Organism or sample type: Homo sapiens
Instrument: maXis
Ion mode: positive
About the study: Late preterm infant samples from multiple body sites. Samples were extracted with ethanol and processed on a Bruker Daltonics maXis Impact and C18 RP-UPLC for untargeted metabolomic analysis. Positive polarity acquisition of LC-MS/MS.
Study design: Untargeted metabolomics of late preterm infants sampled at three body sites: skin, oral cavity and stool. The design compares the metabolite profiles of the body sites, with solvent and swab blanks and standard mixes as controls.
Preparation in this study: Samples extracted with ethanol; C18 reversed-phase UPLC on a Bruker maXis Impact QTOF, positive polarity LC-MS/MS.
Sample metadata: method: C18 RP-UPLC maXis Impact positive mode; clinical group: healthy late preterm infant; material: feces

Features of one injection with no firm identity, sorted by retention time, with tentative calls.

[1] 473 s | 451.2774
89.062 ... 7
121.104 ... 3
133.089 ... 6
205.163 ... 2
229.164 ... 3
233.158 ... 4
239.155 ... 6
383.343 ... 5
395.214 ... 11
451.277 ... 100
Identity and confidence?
Losses from the precursor: C4H8 to 395.214. Formula: undetermined. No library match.

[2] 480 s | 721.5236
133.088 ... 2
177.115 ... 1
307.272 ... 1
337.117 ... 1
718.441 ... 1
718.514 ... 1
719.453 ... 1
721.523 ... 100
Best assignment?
Best ion formula, uncertain: C40H74NaO9+. This ion alone may not settle the call.

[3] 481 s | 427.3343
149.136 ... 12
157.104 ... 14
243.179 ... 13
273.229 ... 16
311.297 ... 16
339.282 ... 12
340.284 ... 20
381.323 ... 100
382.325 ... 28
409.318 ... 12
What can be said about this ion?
Formula: undetermined. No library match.
